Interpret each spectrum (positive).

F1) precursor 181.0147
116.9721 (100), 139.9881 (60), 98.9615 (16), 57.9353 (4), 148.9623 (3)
Likely inorganic or metal-containing ion. Estimated probability 0.80. Retention 9.9 min.

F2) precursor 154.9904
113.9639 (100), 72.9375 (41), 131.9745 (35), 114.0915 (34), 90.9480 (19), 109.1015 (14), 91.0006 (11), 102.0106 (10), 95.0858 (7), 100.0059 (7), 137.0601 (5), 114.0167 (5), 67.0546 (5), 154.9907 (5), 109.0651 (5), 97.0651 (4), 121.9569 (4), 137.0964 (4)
Likely iron adduct ion: FeC4H7N2O+. Estimated probability 0.96. Retention 10.0 min.

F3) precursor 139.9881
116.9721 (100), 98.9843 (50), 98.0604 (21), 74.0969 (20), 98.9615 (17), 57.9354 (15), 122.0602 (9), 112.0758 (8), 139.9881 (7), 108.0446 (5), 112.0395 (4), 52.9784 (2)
Likely inorganic or metal-containing ion. Estimated probability 0.80. Retention 10.0 min.

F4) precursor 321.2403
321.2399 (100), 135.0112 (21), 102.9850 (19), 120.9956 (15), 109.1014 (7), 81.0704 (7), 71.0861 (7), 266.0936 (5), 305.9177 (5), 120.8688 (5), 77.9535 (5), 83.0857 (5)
Composition C18H34NaO3+; not identified further. This ion alone may not settle the call. Retention 10.0 min.

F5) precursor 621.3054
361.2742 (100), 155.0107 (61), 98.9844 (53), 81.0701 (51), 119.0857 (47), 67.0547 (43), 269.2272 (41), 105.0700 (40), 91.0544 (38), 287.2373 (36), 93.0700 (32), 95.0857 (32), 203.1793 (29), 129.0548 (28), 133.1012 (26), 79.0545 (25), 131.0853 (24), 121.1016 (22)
A weak lead: LPI 20:4, C29H49O12P, [M+H]+. Estimated probability 0.64. Retention 10.0 min.
Annotated peaks: 67.0547 = C5H7+ | 79.0545 = C6H7+ | 81.0701 = C6H9+ | 91.0544 = C7H7+ | 93.0700 = C7H9+ | 95.0857 = C7H11+ | 98.9844 = H4O4P+ | 105.0700 = C8H9+ | 119.0857 = C9H11+ | 121.1016 = C9H13+ | 129.0548 = C6H9O3+ | 131.0853 = C10H11+ | 133.1012 = C10H13+ | 155.0107 = C3H8O5P+ | 203.1793 = C15H23+ | 269.2272 = C20H29+ | 287.2373 = C20H31O+ | 361.2742 = C23H37O3+

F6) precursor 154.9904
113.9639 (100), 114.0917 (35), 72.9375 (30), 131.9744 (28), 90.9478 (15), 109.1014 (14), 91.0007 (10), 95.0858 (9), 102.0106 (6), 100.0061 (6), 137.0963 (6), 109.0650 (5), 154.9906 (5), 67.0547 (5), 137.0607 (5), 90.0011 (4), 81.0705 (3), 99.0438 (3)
Likely iron adduct ion: FeC4H7N2O+. Estimated probability 0.96. Retention 10.0 min.

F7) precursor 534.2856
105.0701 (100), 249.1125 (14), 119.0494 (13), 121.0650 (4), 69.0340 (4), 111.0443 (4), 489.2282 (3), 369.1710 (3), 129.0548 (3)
Ranked ion formulas (unconfirmed): C32H40NO6+, score 0.80. If C32H40NO6+: fragments: 249.1125 C14H17O4+, 121.0650 C8H9O+, 119.0494 C8H7O+, 105.0701 C8H9+. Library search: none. Retention 10.0 min.

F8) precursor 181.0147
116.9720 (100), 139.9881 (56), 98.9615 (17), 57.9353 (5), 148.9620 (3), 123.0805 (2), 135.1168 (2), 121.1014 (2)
Likely inorganic or metal-containing ion. Estimated probability 0.80. Retention 10.1 min.

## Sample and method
Sample origin: Mus musculus
Instrument: Q Exactive
Preparation in this study: Microflow LC on a Q Exactive.
Study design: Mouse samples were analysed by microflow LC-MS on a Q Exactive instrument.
Sample: method: microflow LC, Q Exactive
Data set: 07192021 samples QE data
